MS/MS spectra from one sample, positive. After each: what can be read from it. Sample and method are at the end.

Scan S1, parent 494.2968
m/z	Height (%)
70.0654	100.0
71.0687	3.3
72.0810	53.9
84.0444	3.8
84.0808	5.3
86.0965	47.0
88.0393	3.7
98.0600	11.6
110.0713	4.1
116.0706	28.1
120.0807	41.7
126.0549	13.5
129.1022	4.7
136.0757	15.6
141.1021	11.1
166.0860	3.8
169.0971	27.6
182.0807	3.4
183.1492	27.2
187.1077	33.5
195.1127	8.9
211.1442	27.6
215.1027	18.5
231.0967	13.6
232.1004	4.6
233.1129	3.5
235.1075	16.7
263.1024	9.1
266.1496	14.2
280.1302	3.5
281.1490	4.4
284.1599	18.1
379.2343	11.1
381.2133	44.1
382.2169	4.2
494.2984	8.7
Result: Likely formula C24H39N5O6 ([M+H]+, ion C24H40N5O6+). RT = 1.7 min.
Peaks: 70.0654 = C4H8N+ | 72.0810 = C4H10N+ | 84.0808 = C5H10N+ | 86.0965 = C5H12N+ | 98.0600 = C5H8NO+ | 110.0713 = C5H8N3+ | 116.0706 = C5H10NO2+ | 120.0807 = C8H10N+ | 126.0549 = C6H8NO2+ | 129.1022 = C6H13N2O+ | 136.0757 = C8H10NO+ | 141.1021 = C7H13N2O+ | 169.0971 = C8H13N2O2+ | 183.1492 = C10H19N2O+ | 187.1077 = C8H15N2O3+ | 195.1127 = C10H15N2O2+ | 211.1442 = C11H19N2O2+ | 215.1027 = C9H15N2O4+ | 231.0967 = C9H15N2O5+ | 235.1075 = C12H15N2O3+ | 263.1024 = C13H15N2O4+ | 266.1496 = C13H20N3O3+ | 281.1490 = C14H21N2O4+ | 284.1599 = C13H22N3O4+ | 379.2343 = C19H31N4O4+ | 381.2133 = C18H29N4O5+ | 494.2984 = C24H40N5O6+ (precursor)

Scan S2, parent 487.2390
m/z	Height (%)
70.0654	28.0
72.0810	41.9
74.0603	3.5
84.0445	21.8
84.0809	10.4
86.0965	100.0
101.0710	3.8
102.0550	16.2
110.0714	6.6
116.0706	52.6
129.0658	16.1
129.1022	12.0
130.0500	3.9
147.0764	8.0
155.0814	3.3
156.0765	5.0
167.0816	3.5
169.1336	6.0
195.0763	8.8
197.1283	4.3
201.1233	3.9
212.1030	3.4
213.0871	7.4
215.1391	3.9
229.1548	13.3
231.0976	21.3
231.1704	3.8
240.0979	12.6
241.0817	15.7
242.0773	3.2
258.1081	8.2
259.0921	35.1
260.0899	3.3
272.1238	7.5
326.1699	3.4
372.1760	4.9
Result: Likely formula C21H34N4O9 ([M+H]+, ion C21H35N4O9+). RT = 1.7 min.
Peaks: 70.0654 = C4H8N+ | 72.0810 = C4H10N+ | 84.0445 = C4H6NO+ | 84.0809 = C5H10N+ | 86.0965 = C5H12N+ | 102.0550 = C4H8NO2+ | 110.0714 = C5H8N3+ | 116.0706 = C5H10NO2+ | 129.0658 = C5H9N2O2+ | 129.1022 = C6H13N2O+ | 147.0764 = C5H11N2O3+ | 156.0765 = C6H10N3O2+ | 169.1336 = C9H17N2O+ | 195.0763 = C9H11N2O3+ | 197.1283 = C10H17N2O2+ | 213.0871 = C9H13N2O4+ | 229.1548 = C11H21N2O3+ | 231.0976 = C9H15N2O5+ | 240.0979 = C10H14N3O4+ | 241.0817 = C10H13N2O5+ | 258.1081 = C10H16N3O5+ | 259.0921 = C10H15N2O6+ | 272.1238 = C11H18N3O5+ | 372.1760 = C16H26N3O7+

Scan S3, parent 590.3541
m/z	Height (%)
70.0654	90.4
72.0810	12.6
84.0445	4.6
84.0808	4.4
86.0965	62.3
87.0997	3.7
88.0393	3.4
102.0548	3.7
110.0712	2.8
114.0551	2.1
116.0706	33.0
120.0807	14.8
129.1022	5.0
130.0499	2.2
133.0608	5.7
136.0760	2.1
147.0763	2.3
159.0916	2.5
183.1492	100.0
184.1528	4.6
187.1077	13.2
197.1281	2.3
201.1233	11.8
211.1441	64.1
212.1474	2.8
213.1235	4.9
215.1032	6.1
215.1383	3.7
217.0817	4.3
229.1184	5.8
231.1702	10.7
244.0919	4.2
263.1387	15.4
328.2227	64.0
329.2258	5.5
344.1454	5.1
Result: Likely formula C30H47N5O7 ([M+H]+, ion C30H48N5O7+). RT = 1.7 min.
Peaks: 70.0654 = C4H8N+ | 72.0810 = C4H10N+ | 84.0445 = C4H6NO+ | 84.0808 = C5H10N+ | 86.0965 = C5H12N+ | 116.0706 = C5H10NO2+ | 120.0807 = C8H10N+ | 129.1022 = C6H13N2O+ | 133.0608 = C4H9N2O3+ | 183.1492 = C10H19N2O+ | 187.1077 = C8H15N2O3+ | 201.1233 = C9H17N2O3+ | 211.1441 = C11H19N2O2+ | 213.1235 = C10H17N2O3+ | 215.1032 = C9H15N2O4+ | 217.0817 = C8H13N2O5+ | 229.1184 = C10H17N2O4+ | 231.1702 = C11H23N2O3+ | 244.0919 = C9H14N3O5+ | 263.1387 = C14H19N2O3+ | 328.2227 = C16H30N3O4+ | 344.1454 = C14H22N3O7+

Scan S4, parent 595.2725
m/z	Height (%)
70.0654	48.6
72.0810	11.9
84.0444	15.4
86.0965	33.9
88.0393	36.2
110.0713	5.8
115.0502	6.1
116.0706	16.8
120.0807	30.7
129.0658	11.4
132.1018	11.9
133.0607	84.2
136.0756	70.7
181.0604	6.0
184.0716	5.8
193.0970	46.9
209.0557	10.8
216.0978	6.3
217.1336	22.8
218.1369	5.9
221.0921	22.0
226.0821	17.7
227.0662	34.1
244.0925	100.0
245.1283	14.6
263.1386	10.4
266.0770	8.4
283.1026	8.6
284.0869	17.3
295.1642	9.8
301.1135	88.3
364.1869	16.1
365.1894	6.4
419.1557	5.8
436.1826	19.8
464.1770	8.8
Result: Fragments with one fitting formula: 129.0658 C5H9N2O2+, 120.0807 C8H10N+, 116.0706 C5H10NO2+, 115.0502 C4H7N2O2+, 110.0713 C5H8N3+, 88.0393 C3H6NO2+, 86.0965 C5H12N+, 84.0444 C4H6NO+, 72.0810 C4H10N+, 70.0654 C4H8N+. Often a marker: 120.0807 (phenylalanine immonium), 84.0444 (glutamate or glutamine fragment), 70.0654 (proline immonium); isomers are possible. RT = 1.8 min

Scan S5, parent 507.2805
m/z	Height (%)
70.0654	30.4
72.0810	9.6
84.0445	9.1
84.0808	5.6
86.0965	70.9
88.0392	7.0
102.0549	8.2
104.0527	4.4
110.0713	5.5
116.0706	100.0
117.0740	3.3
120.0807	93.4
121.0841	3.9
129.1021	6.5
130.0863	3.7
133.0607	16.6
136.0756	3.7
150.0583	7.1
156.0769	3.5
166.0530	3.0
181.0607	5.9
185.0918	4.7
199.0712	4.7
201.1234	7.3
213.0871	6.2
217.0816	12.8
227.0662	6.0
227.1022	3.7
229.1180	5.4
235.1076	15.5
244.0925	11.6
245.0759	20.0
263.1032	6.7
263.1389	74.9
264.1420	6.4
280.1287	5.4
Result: Likely formula C25H38N4O7 ([M+H]+, ion C25H39N4O7+). RT = 1.8 min.
Peaks: 70.0654 = C4H8N+ | 72.0810 = C4H10N+ | 84.0445 = C4H6NO+ | 84.0808 = C5H10N+ | 86.0965 = C5H12N+ | 88.0392 = C3H6NO2+ | 102.0549 = C4H8NO2+ | 110.0713 = C5H8N3+ | 116.0706 = C5H10NO2+ | 120.0807 = C8H10N+ | 129.1021 = C6H13N2O+ | 133.0607 = C4H9N2O3+ | 181.0607 = C8H9N2O3+ | 185.0918 = C8H13N2O3+ | 199.0712 = C8H11N2O4+ | 201.1234 = C9H17N2O3+ | 213.0871 = C9H13N2O4+ | 217.0816 = C8H13N2O5+ | 227.0662 = C9H11N2O5+ | 229.1180 = C10H17N2O4+ | 235.1076 = C12H15N2O3+ | 244.0925 = C9H14N3O5+ | 245.0759 = C9H13N2O6+ | 263.1032 = C13H15N2O4+ | 263.1389 = C14H19N2O3+ | 280.1287 = C13H18N3O4+
Chance of each structure for C25H38N4O7 [M+H]+: CC(C)CC(N)C(=O)NC(CC(=O)O)C(=O)NC(Cc1ccccc1)C(=O)NC(CC(C)C)C(=O)O (in silico) 11% | not listed 89%

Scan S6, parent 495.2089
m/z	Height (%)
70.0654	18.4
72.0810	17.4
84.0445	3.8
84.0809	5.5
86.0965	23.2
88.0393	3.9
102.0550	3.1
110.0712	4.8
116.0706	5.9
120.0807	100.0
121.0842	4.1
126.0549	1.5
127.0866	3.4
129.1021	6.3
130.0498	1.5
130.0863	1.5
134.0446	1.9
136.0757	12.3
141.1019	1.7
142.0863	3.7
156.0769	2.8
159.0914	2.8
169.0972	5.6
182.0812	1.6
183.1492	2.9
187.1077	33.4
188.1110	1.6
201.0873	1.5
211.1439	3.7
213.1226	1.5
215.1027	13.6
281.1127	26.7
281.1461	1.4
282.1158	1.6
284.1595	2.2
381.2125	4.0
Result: Best ion formula, uncertain: C22H31N4O9+. RT = 1.8 min.
Peaks: 70.0654 = C4H8N+ | 72.0810 = C4H10N+ | 84.0809 = C5H10N+ | 86.0965 = C5H12N+ | 110.0712 = C5H8N3+ | 116.0706 = C5H10NO2+ | 120.0807 = C8H10N+ | 129.1021 = C6H13N2O+ | 136.0757 = C8H10NO+ | 169.0972 = C8H13N2O2+ | 187.1077 = C8H15N2O3+ | 215.1027 = C9H15N2O4+ | 281.1127 = C13H17N2O5+ | 381.2125 = C18H29N4O5+

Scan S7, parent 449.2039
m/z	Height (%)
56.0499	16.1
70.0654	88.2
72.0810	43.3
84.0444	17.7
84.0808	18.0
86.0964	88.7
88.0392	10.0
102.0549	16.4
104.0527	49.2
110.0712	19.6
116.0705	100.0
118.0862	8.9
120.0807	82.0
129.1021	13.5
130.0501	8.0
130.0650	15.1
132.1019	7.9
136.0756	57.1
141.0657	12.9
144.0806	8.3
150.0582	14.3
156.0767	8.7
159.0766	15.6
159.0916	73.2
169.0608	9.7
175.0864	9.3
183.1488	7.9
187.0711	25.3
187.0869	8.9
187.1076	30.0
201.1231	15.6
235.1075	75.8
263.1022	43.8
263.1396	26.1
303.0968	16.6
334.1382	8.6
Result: Likely formula C21H28N4O7 ([M+H]+, ion C21H29N4O7+). A better scan would help confirm this. RT = 1.8 min.
Peaks: 56.0499 = C3H6N+ | 70.0654 = C4H8N+ | 72.0810 = C4H10N+ | 84.0444 = C4H6NO+ | 84.0808 = C5H10N+ | 86.0964 = C5H12N+ | 88.0392 = C3H6NO2+ | 102.0549 = C4H8NO2+ | 110.0712 = C5H8N3+ | 116.0705 = C5H10NO2+ | 118.0862 = C5H12NO2+ | 120.0807 = C8H10N+ | 129.1021 = C6H13N2O+ | 130.0501 = C5H8NO3+ | 130.0650 = C9H8N+ | 132.1019 = C6H14NO2+ | 136.0756 = C8H10NO+ | 141.0657 = C6H9N2O2+ | 144.0806 = C10H10N+ | 156.0767 = C6H10N3O2+ | 159.0766 = C6H11N2O3+ | 159.0916 = C10H11N2+ | 169.0608 = C7H9N2O3+ | 175.0864 = C10H11N2O+ | 183.1488 = C10H19N2O+ | 187.0711 = C7H11N2O4+ | 187.0869 = C11H11N2O+ | 187.1076 = C8H15N2O3+ | 201.1231 = C9H17N2O3+ | 235.1075 = C12H15N2O3+ | 263.1022 = C13H15N2O4+ | 263.1396 = C14H19N2O3+ | 303.0968 = C15H15N2O5+ | 334.1382 = C16H20N3O5+
Chance of each structure for C21H28N4O7 [M+H]+: CC(NC(=O)C1CCCN1C(=O)C(N)CC(=O)O)C(=O)NC(Cc1ccccc1)C(=O)O (in silico) 11% | not listed 89%

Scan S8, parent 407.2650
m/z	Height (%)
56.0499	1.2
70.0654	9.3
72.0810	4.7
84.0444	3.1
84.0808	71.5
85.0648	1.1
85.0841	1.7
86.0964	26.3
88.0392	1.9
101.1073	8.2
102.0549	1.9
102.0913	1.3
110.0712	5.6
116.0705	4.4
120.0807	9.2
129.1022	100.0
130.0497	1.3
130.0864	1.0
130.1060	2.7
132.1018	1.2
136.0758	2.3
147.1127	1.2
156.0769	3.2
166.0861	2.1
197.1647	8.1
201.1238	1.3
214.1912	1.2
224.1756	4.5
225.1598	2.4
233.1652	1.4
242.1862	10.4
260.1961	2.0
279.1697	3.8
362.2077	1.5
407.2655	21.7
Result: Likely formula C21H34N4O4 ([M+H]+, ion C21H35N4O4+). Likely class: Polypeptides. RT = 1.8 min.
Peaks: 70.0654 = C4H8N+ | 72.0810 = C4H10N+ | 84.0808 = C5H10N+ | 86.0964 = C5H12N+ | 101.1073 = C5H13N2+ | 110.0712 = C5H8N3+ | 116.0705 = C5H10NO2+ | 120.0807 = C8H10N+ | 129.1022 = C6H13N2O+ | 197.1647 = C11H21N2O+ | 224.1756 = C12H22N3O+ | 242.1862 = C12H24N3O2+ | 407.2655 = C21H35N4O4+ (precursor)
Chance of each structure for C21H34N4O4 [M+H]+: Lys-Leu-Phe, CC(C)CC(NC(=O)C(N)CCCCN)C(=O)NC(Cc1ccccc1)C(=O)O 17% | Lys-Ile-Phe, CCC(C)C(NC(=O)C(N)CCCCN)C(=O)NC(Cc1ccccc1)C(=O)O 12% | Leu-Lys-Phe, CC(C)CC(N)C(=O)NC(CCCCN)C(=O)NC(Cc1ccccc1)C(=O)O 5% | not listed 66%

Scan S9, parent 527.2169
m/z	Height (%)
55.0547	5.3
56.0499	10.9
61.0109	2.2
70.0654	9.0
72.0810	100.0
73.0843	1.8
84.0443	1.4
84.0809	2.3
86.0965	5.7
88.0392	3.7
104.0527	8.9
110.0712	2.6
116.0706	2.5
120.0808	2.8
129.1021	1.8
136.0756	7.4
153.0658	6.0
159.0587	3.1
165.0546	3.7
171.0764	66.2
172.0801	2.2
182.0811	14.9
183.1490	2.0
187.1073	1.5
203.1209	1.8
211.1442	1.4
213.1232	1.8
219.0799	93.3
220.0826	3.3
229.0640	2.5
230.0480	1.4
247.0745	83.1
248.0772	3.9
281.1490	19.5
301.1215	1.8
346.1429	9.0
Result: Best ion formula, uncertain: C23H35N4O8S+. RT = 1.8 min.
Peaks: 55.0547 = C4H7+ | 56.0499 = C3H6N+ | 70.0654 = C4H8N+ | 72.0810 = C4H10N+ | 86.0965 = C5H12N+ | 104.0527 = C4H10NS+ | 136.0756 = C8H10NO+ | 153.0658 = C7H9N2O2+ | 171.0764 = C7H11N2O3+ | 182.0811 = C9H12NO3+ | 281.1490 = C14H21N2O4+
Chance of each structure for C23H34N4O8S [M+H]+: CSCCC(NC(=O)C(N)CC(=O)O)C(=O)NC(C(=O)NC(Cc1ccc(O)cc1)C(=O)O)C(C)C (in silico) 9% | CSCCC(N)C(=O)NC(CC(=O)O)C(=O)NC(C(=O)NC(Cc1ccc(O)cc1)C(=O)O)C(C)C (in silico) 3% | not listed 88%

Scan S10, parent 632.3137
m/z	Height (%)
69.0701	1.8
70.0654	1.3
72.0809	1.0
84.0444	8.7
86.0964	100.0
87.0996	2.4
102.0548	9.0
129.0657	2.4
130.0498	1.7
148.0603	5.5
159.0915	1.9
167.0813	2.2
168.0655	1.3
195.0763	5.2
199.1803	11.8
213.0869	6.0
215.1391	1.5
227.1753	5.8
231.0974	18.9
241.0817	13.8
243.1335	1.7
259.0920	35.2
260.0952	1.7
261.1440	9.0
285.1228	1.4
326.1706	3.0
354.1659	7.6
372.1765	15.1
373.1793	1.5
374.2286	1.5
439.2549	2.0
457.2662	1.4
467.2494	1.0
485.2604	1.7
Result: Likely formula C27H45N5O12 ([M+H]+, ion C27H46N5O12+). RT = 1.8 min.
Peaks: 84.0444 = C4H6NO+ | 86.0964 = C5H12N+ | 102.0548 = C4H8NO2+ | 148.0603 = C5H10NO4+ | 195.0763 = C9H11N2O3+ | 199.1803 = C11H23N2O+ | 213.0869 = C9H13N2O4+ | 227.1753 = C12H23N2O2+ | 231.0974 = C9H15N2O5+ | 241.0817 = C10H13N2O5+ | 259.0920 = C10H15N2O6+ | 261.1440 = C11H21N2O5+ | 354.1659 = C16H24N3O6+ | 372.1765 = C16H26N3O7+
Chance of each structure for C27H45N5O12 [M+H]+: CCC(C)C(NC(=O)C(CC(C)C)NC(=O)C(CCC(=O)O)NC(=O)CCC(N)C(=O)O)C(=O)NC(CCC(=O)O)C(=O)O (in silico) 5% | CC(C)CC(N)C(=O)NC(CC(C)C)C(=O)NC(CCC(=O)O)C(=O)NC(CCC(=O)O)C(=O)NC(CCC(=O)O)C(=O)O (in silico) 5% | not listed 90%

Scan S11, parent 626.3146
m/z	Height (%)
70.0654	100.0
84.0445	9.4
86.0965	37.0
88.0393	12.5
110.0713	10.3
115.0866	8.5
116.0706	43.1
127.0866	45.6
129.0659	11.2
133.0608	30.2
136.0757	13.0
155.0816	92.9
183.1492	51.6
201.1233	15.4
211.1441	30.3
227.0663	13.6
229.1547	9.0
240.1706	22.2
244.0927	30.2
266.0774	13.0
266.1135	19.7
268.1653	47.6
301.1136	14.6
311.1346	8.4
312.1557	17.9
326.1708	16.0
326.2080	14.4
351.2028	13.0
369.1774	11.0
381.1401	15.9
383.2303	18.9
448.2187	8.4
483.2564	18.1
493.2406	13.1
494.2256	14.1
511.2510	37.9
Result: Fragments with one fitting formula: 155.0816 C7H11N2O2+, 136.0757 C8H10NO+, 129.0659 C5H9N2O2+, 127.0866 C6H11N2O+, 116.0706 C5H10NO2+, 115.0866 C5H11N2O+, 88.0393 C3H6NO2+, 86.0965 C5H12N+, 84.0445 C4H6NO+, 70.0654 C4H8N+. Often a marker: 86.0965 (leucine or isoleucine immonium), 70.0654 (proline immonium); isomers are possible. RT = 1.8 min

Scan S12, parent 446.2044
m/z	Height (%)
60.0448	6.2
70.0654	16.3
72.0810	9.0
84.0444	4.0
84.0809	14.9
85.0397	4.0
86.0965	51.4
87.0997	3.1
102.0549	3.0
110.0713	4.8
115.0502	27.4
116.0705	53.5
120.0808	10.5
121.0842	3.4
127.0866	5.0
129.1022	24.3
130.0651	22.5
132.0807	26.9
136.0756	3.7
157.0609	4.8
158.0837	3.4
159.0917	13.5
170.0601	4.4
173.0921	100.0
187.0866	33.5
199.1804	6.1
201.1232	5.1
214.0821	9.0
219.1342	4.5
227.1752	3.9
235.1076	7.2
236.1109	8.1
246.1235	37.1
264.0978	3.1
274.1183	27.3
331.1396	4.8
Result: Fragments with one fitting formula: 173.0921 C7H13N2O3+, 159.0917 C10H11N2+, 132.0807 C9H10N+, 130.0651 C9H8N+, 120.0808 C8H10N+, 116.0705 C5H10NO2+, 115.0502 C4H7N2O2+, 86.0965 C5H12N+, 84.0809 C5H10N+, 72.0810 C4H10N+, 70.0654 C4H8N+, 60.0448 C2H6NO+. Often a marker: 130.0651 (indole methylene), 86.0965 (leucine or isoleucine immonium), 70.0654 (proline immonium); isomers are possible. RT = 1.9 min

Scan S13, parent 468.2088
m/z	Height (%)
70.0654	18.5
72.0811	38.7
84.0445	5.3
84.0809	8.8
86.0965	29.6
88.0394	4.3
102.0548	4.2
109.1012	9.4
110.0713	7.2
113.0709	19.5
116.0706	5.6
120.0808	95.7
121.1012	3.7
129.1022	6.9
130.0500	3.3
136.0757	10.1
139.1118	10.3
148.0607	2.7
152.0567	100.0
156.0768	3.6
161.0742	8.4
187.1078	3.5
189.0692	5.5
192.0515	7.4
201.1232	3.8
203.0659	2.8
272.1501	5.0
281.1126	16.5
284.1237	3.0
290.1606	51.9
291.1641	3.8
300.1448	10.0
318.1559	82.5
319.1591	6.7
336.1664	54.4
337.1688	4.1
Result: Best ion formula, uncertain: C23H31N3NaO6+. Another ion of the same compound would help confirm this. RT = 1.9 min.
Peaks: 70.0654 = C4H8N+ | 72.0811 = C4H10N+ | 84.0445 = C4H6NO+ | 84.0809 = C5H10N+ | 86.0965 = C5H12N+ | 88.0394 = C3H6NO2+ | 102.0548 = C4H8NO2+ | 109.1012 = C8H13+ | 110.0713 = C5H8N3+ | 113.0709 = C5H9N2O+ | 116.0706 = C5H10NO2+ | 120.0808 = C8H10N+ | 129.1022 = C6H13N2O+ | 136.0757 = C8H10NO+ | 139.1118 = C9H15O+ | 189.0692 = C15H9+ | 272.1501 = C13H22NO5+ | 281.1126 = C13H17N2O5+ | 290.1606 = C13H24NO6+ | 300.1448 = C14H22NO6+ | 318.1559 = C18H21N3NaO+

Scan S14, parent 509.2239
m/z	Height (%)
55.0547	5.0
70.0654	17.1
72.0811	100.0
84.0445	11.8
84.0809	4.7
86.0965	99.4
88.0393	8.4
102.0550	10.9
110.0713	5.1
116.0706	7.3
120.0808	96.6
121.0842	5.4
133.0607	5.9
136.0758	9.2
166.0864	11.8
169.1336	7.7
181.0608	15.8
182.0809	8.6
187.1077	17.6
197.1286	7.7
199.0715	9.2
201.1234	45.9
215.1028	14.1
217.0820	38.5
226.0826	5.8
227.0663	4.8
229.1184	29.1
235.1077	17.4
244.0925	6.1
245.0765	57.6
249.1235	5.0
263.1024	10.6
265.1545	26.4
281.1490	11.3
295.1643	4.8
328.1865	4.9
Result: Likely formula C23H32N4O9 ([M+H]+, ion C23H33N4O9+). Likely class: Polypeptides. RT = 1.9 min.
Peaks: 55.0547 = C4H7+ | 70.0654 = C4H8N+ | 72.0811 = C4H10N+ | 84.0445 = C4H6NO+ | 84.0809 = C5H10N+ | 86.0965 = C5H12N+ | 88.0393 = C3H6NO2+ | 102.0550 = C4H8NO2+ | 110.0713 = C5H8N3+ | 116.0706 = C5H10NO2+ | 120.0808 = C8H10N+ | 133.0607 = C4H9N2O3+ | 136.0758 = C8H10NO+ | 166.0864 = C9H12NO2+ | 169.1336 = C9H17N2O+ | 181.0608 = C8H9N2O3+ | 182.0809 = C9H12NO3+ | 187.1077 = C8H15N2O3+ | 197.1286 = C10H17N2O2+ | 199.0715 = C8H11N2O4+ | 201.1234 = C9H17N2O3+ | 215.1028 = C9H15N2O4+ | 217.0820 = C8H13N2O5+ | 226.0826 = C9H12N3O4+ | 227.0663 = C9H11N2O5+ | 229.1184 = C10H17N2O4+ | 235.1077 = C12H15N2O3+ | 244.0925 = C9H14N3O5+ | 245.0765 = C9H13N2O6+ | 249.1235 = C13H17N2O3+ | 263.1024 = C13H15N2O4+ | 265.1545 = C14H21N2O3+ | 281.1490 = C14H21N2O4+ | 295.1643 = C15H23N2O4+ | 328.1865 = C15H26N3O5+
Chance of each structure for C23H32N4O9 [M+H]+: CC(C)C(NC(=O)C(CC(=O)O)NC(=O)C(N)CCC(=O)O)C(=O)NC(Cc1ccccc1)C(=O)O (in silico) 17% | not listed 83%

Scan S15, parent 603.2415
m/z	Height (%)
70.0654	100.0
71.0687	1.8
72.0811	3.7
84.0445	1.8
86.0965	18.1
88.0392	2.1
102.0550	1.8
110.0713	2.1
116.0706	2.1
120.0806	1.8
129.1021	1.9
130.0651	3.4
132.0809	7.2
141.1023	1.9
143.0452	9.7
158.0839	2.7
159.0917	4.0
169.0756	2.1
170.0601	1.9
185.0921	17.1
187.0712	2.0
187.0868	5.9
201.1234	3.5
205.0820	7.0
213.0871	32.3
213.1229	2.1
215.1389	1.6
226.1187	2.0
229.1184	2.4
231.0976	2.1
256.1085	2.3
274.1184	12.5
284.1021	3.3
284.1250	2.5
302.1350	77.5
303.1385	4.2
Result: Fragments with one fitting formula: 143.0452 C5H7N2O3+, 132.0809 C9H10N+, 86.0965 C5H12N+, 70.0654 C4H8N+. Often a marker: 86.0965 (leucine or isoleucine immonium), 70.0654 (proline immonium); isomers are possible. RT = 1.9 min

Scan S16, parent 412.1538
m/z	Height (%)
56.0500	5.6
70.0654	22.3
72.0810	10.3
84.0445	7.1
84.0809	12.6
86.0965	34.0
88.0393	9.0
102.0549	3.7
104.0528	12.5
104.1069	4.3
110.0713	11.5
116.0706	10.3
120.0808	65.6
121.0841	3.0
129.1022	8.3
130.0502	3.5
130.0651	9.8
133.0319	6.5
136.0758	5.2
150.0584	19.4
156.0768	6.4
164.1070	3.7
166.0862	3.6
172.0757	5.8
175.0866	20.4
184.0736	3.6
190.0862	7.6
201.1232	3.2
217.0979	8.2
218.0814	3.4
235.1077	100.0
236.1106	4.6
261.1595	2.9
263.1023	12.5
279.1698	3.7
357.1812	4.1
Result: [M+H]+ of C18H25N3O6S; a weak lead is Asp-Phe-Met, CSCCC(NC(=O)C(Cc1ccccc1)NC(=O)C(N)CC(=O)O)C(=O)O or something close to it. Likely class: Polypeptides. RT = 1.9 min.
Peaks: 56.0500 = C3H6N+ | 70.0654 = C4H8N+ | 72.0810 = C4H10N+ | 84.0445 = C4H6NO+ | 84.0809 = C5H10N+ | 86.0965 = C5H12N+ | 88.0393 = C3H6NO2+ | 104.0528 = C4H10NS+ | 104.1069 = C5H14NO+ | 110.0713 = C5H8N3+ | 116.0706 = C5H10NO2+ | 120.0808 = C8H10N+ | 129.1022 = C6H13N2O+ | 130.0651 = C9H8N+ | 133.0319 = C5H9O2S+ | 136.0758 = C8H10NO+ | 150.0584 = C5H12NO2S+ | 156.0768 = C6H10N3O2+ | 172.0757 = C11H10NO+ | 175.0866 = C10H11N2O+ | 190.0862 = C11H12NO2+ | 217.0979 = C12H13N2O2+ | 235.1077 = C12H15N2O3+ | 263.1023 = C13H15N2O4+
Chance of each structure for C18H25N3O6S [M+H]+: Asp-Phe-Met, CSCCC(NC(=O)C(Cc1ccccc1)NC(=O)C(N)CC(=O)O)C(=O)O 62% | not listed 38%

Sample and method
Source given for the study: environmental samples
Instrument: Q Exactive
Preparation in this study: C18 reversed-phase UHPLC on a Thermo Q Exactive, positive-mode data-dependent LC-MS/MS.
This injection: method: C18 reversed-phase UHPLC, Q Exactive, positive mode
Data set: EMP 500 Metabolomics
Tags: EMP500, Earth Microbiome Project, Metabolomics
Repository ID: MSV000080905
